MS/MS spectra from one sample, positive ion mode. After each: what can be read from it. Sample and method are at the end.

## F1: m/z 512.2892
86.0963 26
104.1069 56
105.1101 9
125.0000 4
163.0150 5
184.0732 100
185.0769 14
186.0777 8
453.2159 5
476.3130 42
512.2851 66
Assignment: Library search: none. No confident formula. Neutral losses: HCl to 476.3130. By mass alone: 104.1069 C5H14NO+, 86.0963 C5H12N+. Commonly read as 104.1069 (choline), though other structures fit. Retention time: 13.7 min.

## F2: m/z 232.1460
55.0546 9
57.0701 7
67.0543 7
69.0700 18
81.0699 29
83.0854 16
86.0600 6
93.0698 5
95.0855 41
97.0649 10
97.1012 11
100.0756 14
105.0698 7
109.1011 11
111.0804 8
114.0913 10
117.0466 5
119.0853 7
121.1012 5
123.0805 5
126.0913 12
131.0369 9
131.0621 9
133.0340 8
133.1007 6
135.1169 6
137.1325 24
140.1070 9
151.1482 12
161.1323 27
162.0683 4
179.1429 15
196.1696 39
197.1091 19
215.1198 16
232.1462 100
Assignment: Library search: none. Tentative formulas, best first: C12H23ClNO+ (score 0.10, explains 85%). Neutral losses: NH3 to 215.1198, H2O + NH3 to 197.1091, HCl to 196.1696. By mass alone: 161.1323 C12H17+, 151.1482 C11H19+, 140.1070 C8H14NO+, 137.1325 C10H17+, 135.1169 C10H15+, 126.0913 C7H12NO+, 123.0805 C8H11O+, 121.1012 C9H13+, 119.0853 C9H11+, 114.0913 C6H12NO+, 111.0804 C7H11O+, 109.1011 C8H13+, 105.0698 C8H9+, 100.0756 C5H10NO+, 97.1012 C7H13+, 97.0649 C6H9O+, 95.0855 C7H11+, 93.0698 C7H9+, 86.0600 C4H8NO+, 83.0854 C6H11+, 81.0699 C6H9+, 69.0700 C5H9+, 67.0543 C5H7+, 57.0701 C4H9+, 55.0546 C4H7+. Retention time: 13.6 min.

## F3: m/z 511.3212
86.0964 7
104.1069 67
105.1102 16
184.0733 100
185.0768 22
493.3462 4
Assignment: Tentatively the lipid LPC 16:1;O (C24H48NO8P, [M+H]+). What was isolated is the M+1 isotope of that ion. (p = 0.75). Retention time: 13.6 min.

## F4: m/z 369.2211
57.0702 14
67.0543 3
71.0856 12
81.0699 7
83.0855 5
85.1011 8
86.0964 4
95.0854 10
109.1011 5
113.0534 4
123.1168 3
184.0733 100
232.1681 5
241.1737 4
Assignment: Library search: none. No confident formula. By mass alone: 109.1011 C8H13+, 95.0854 C7H11+, 85.1011 C6H13+, 83.0855 C6H11+, 81.0699 C6H9+, 71.0856 C5H11+, 57.0702 C4H9+. Retention time: 13.7 min.

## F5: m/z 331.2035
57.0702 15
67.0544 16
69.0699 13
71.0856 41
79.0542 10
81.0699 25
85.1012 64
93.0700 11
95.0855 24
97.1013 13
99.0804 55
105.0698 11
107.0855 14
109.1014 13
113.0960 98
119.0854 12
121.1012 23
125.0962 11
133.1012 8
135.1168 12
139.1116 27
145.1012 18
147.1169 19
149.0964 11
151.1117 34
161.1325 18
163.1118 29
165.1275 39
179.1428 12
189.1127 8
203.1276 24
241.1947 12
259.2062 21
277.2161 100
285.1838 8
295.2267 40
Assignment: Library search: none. Tentative formulas, best first: C19H32KO2+ (score 0.12, explains 90%). Neutral losses: HCl to 295.2267. By mass alone: 165.1275 C11H17O+, 163.1118 C11H15O+, 161.1325 C12H17+, 151.1117 C10H15O+, 149.0964 C10H13O+, 147.1169 C11H15+, 145.1012 C11H13+, 139.1116 C9H15O+, 135.1168 C10H15+, 133.1012 C10H13+, 125.0962 C8H13O+, 121.1012 C9H13+, 119.0854 C9H11+, 113.0960 C7H13O+, 109.1014 C8H13+, 107.0855 C8H11+, 105.0698 C8H9+, 99.0804 C6H11O+, 97.1013 C7H13+, 95.0855 C7H11+, 93.0700 C7H9+, 85.1012 C6H13+, 81.0699 C6H9+, 79.0542 C6H7+, 71.0856 C5H11+, 69.0699 C5H9+, 67.0544 C5H7+, 57.0702 C4H9+. Retention time: 13.7 min.

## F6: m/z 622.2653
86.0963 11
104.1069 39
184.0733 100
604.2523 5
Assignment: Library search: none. No confident formula. By mass alone: 104.1069 C5H14NO+, 86.0963 C5H12N+. Commonly read as 104.1069 (choline), though other structures fit. Retention time: 13.7 min.

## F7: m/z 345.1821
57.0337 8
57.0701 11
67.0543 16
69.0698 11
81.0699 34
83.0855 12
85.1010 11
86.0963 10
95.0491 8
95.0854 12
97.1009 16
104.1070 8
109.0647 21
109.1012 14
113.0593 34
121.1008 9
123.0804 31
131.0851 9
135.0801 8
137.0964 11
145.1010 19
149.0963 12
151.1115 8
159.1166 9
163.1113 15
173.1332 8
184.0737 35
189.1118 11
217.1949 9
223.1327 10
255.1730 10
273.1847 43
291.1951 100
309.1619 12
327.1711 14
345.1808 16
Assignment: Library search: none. No confident formula. Neutral losses: H2O to 327.1711, 2 H2O to 309.1619. By mass alone: 163.1113 C11H15O+, 159.1166 C12H15+, 151.1115 C10H15O+, 149.0963 C10H13O+, 145.1010 C11H13+, 137.0964 C9H13O+, 135.0801 C9H11O+, 131.0851 C10H11+, 123.0804 C8H11O+, 121.1008 C9H13+, 113.0593 C6H9O2+, 109.1012 C8H13+, 109.0647 C7H9O+, 104.1070 C5H14NO+, 97.1009 C7H13+, 95.0854 C7H11+, 95.0491 C6H7O+, 86.0963 C5H12N+, 85.1010 C6H13+, 83.0855 C6H11+, 81.0699 C6H9+, 69.0698 C5H9+, 67.0543 C5H7+, 57.0701 C4H9+, 57.0337 C3H5O+. Retention time: 13.6 min.

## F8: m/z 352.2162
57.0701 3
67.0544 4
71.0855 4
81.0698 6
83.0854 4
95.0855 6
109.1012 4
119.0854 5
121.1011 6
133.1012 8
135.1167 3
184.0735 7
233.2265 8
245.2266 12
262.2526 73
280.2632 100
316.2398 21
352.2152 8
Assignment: Ion formula probably C18H36Cl2NO+. Another ion of the same compound would help confirm this. Some main peaks are unassigned, so the spectrum may be mixed. Retention time: 13.7 min.

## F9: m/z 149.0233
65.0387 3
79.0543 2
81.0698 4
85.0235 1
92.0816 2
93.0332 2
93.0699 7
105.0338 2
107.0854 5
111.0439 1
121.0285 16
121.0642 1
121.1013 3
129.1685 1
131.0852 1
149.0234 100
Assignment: Composition C8H5O3+; not identified further. Retention time: 13.7 min.

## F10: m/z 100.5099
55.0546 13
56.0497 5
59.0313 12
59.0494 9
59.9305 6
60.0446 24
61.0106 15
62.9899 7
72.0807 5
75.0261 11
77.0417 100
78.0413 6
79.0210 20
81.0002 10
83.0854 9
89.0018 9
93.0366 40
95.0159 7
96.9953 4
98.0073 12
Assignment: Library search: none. No confident formula. Retention time: 13.7 min.

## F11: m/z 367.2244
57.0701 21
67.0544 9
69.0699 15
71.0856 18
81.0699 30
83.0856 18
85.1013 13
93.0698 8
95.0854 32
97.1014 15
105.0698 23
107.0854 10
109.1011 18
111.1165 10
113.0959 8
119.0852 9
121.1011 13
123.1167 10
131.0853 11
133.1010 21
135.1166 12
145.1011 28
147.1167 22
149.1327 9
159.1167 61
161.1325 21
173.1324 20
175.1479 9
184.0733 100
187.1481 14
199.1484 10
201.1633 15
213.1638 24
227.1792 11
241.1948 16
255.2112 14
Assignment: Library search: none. Tentative formulas, best first: C17H36O6P+ (score 0.41, explains 96%). By mass alone: 173.1324 C13H17+, 161.1325 C12H17+, 159.1167 C12H15+, 149.1327 C11H17+, 147.1167 C11H15+, 145.1011 C11H13+, 135.1166 C10H15+, 133.1010 C10H13+, 131.0853 C10H11+, 123.1167 C9H15+, 121.1011 C9H13+, 119.0852 C9H11+, 113.0959 C7H13O+, 111.1165 C8H15+, 109.1011 C8H13+, 107.0854 C8H11+, 105.0698 C8H9+, 97.1014 C7H13+, 95.0854 C7H11+, 93.0698 C7H9+, 85.1013 C6H13+, 83.0856 C6H11+, 81.0699 C6H9+, 71.0856 C5H11+, 69.0699 C5H9+, 67.0544 C5H7+, 57.0701 C4H9+. Retention time: 13.7 min.

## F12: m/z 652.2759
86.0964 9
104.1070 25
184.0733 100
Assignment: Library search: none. Tentative formulas, best first: C35H42NO11+ (score 0.44, explains 94%). By mass alone: 104.1070 C5H14NO+, 86.0964 C5H12N+. Commonly read as 104.1070 (choline), though other structures fit. Retention time: 13.6 min.

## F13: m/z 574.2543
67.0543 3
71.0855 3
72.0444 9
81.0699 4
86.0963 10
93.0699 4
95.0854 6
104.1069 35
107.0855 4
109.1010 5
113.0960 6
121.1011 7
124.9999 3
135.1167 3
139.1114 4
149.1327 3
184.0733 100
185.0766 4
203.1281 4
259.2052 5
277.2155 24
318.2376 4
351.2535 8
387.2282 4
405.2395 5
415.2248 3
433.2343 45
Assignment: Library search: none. Tentative formulas, best first: C32H36N3O7+ (score 0.23, explains 96%). Neutral losses: C2H8NO4P to 433.2343. By mass alone: 121.1011 C9H13+, 113.0960 C7H13O+, 104.1069 C5H14NO+, 95.0854 C7H11+, 86.0963 C5H12N+, 72.0444 C3H6NO+. Commonly read as 104.1069 (choline), though other structures fit. Retention time: 13.6 min.

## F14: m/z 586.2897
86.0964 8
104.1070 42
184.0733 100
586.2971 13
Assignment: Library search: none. No confident formula. By mass alone: 104.1070 C5H14NO+, 86.0964 C5H12N+. Commonly read as 104.1070 (choline), though other structures fit. Retention time: 13.6 min.

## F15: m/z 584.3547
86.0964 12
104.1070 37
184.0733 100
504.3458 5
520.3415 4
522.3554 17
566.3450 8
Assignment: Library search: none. Tentative formulas, best first: C32H51NNaO7+ (score 0.77, explains 91%). If right, neutral C32H51NO7, [M+Na]+. If C32H51NNaO7+: peaks explained: 566.3450 C32H49NNaO6+, 522.3554 C31H49NNaO4+, 504.3458 C31H47NNaO3+, 184.0733 C10H11NNaO+, 104.1070 C5H14NO+, 86.0964 C5H12N+. Retention time: 13.6 min.

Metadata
Sample origin: Homo sapiens
Method: LC-MS/MS positive, data-dependent MS2 setting IE1
Material: plasma
Title: Metabolomic Profiling of Biological Reference Materials using a Multi-Platform High Resolution Mass Spectrometric Approach
